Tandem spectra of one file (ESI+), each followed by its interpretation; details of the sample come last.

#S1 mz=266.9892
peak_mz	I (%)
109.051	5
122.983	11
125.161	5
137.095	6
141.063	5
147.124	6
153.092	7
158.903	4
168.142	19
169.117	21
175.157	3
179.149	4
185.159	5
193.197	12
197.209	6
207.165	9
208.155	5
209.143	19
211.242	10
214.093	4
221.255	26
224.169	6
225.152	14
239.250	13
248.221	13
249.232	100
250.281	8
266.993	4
Reads as inorganic or metal-containing ion. This scan alone may not settle the call. Retention 66.6 min.

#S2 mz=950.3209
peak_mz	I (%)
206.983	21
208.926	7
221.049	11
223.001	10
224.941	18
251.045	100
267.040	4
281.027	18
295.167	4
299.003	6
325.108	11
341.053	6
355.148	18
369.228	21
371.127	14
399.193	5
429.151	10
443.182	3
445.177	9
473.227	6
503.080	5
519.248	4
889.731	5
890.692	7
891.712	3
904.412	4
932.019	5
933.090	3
Reads as siloxane background ion. This scan alone may not settle the call. Retention 66.5 min.

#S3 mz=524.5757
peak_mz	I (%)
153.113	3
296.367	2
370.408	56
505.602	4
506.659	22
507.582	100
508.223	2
Reads as inorganic or metal-containing ion. This scan alone may not settle the call. Retention 66.3 min.

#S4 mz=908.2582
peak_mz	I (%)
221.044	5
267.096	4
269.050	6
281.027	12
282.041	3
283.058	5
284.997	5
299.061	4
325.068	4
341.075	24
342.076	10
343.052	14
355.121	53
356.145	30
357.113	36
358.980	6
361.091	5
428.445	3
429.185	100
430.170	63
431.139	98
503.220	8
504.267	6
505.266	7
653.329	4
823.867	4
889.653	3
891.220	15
Reads as siloxane background ion. This scan alone may not settle the call. Retention 66.7 min.

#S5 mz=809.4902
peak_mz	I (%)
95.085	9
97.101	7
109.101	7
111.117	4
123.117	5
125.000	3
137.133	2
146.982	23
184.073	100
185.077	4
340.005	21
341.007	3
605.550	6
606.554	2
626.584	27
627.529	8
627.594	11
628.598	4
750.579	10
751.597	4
Small ions: 123.117 C9H15+, 109.101 C8H13+, 97.101 C7H13+, 95.085 C7H11+. No confident formula. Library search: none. Retention 67.6 min.

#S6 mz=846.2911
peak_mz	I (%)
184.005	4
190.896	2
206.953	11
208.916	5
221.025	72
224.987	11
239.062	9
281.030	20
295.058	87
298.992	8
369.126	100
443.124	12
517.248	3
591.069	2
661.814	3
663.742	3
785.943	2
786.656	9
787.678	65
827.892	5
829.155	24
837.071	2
Reads as siloxane background ion. This scan alone may not settle the call. Retention 66.8 min.

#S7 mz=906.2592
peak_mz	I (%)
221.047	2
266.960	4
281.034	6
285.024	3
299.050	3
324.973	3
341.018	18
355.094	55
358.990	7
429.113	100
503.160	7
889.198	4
Reads as siloxane background ion. This scan alone may not settle the call. Retention 66.7 min.

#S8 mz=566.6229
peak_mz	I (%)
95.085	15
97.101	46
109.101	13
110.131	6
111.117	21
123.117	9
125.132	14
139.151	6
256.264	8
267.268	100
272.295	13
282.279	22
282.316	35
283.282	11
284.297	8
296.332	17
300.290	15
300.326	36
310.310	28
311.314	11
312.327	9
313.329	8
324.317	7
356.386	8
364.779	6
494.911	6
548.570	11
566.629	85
Ion formula probably C38H80NO+. This scan alone may not settle the call. Retention 67.6 min.
Peaks: m/z 566.629 precursor | m/z 312.327 C20H42NO+ | m/z 300.326 C19H42NO+ | m/z 296.332 C20H42N+ | m/z 282.316 C19H40N+ | m/z 272.295 C17H38NO+ | m/z 267.268 C18H35O+ | m/z 256.264 C16H34NO+ | m/z 125.132 C9H17+ | m/z 123.117 C9H15+ | m/z 111.117 C8H15+ | m/z 109.101 C8H13+ | m/z 97.101 C7H13+ | m/z 95.085 C7H11+

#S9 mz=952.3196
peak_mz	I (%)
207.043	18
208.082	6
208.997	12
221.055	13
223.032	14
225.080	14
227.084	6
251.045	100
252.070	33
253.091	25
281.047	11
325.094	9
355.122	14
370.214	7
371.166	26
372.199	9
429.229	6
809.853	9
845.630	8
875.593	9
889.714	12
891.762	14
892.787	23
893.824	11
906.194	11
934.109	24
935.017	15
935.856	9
Reads as siloxane background ion. This scan alone may not settle the call. Retention 66.6 min.

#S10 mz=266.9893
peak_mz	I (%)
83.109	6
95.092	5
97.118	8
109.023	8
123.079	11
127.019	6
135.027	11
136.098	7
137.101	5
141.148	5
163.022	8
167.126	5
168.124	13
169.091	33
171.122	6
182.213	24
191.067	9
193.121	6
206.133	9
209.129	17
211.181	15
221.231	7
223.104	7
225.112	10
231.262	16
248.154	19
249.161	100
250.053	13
Reads as inorganic or metal-containing ion. This scan alone may not settle the call. Retention 67.6 min.

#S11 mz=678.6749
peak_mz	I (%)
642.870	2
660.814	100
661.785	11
Ion formula probably C44H88NO3+. This scan alone may not settle the call. Much of the strong signal is not assigned to this ion. Retention 67.5 min.

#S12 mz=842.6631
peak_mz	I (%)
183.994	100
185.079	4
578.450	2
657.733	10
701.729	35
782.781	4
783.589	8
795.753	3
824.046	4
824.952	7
C48H93NO8P+; most likely C48H92NO8P as [M+H]+. No structure assigned. Retention 67.3 min.
Peaks: m/z 783.589 C45H84O8P+ (C3H9N lost)

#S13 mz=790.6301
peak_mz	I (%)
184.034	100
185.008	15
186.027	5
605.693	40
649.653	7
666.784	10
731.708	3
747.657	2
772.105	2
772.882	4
The ion is C44H89NO8P+. Retention 67.4 min.

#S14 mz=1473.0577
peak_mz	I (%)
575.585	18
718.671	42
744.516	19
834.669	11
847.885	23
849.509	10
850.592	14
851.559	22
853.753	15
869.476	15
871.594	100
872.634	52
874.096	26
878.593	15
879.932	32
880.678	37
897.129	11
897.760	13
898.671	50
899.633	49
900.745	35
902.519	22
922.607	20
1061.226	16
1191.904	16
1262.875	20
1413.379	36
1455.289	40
Ion formula probably C81H152NO17P2+. This scan alone may not settle the call. Much of the strong signal is not assigned to this ion. Retention 67.2 min.

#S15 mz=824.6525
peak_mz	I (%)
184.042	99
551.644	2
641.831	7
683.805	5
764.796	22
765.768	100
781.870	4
Ion formula probably C48H91NO7P+. This scan alone may not settle the call. Much of the strong signal is not assigned to this ion. Retention 66.9 min.

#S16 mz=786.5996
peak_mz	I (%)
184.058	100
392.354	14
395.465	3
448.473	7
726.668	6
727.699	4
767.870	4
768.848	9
Ion formula probably C44H85NO8P+. This scan alone may not settle the call. Retention 67.5 min.

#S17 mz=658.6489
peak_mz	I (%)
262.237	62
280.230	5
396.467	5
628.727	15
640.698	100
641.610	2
The ion is C44H84NO2+. This scan alone may not settle the call. Much of the strong signal is not assigned to this ion. Retention 66.5 min.

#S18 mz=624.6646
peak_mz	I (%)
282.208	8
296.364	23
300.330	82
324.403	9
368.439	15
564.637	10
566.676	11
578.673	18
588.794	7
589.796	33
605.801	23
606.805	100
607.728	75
Reads as inorganic or metal-containing ion. Retention 67.3 min.

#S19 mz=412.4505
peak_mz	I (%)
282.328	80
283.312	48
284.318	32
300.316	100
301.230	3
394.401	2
The ion is C27H58NO+. This scan alone may not settle the call. Much of the strong signal is not assigned to this ion. Retention 67.2 min.

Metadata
Species: Homo sapiens
MS platform: LTQ Orbitrap Velos
Preparation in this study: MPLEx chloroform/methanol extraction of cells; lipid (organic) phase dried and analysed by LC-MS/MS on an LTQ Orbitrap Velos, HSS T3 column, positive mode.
Treatment: mock infection (no virus)
Method: lipidomics LC-MS/MS, positive mode, HSS T3, LTQ Orbitrap Velos
Time: 36 h
Material: primary lung fibroblasts
Study: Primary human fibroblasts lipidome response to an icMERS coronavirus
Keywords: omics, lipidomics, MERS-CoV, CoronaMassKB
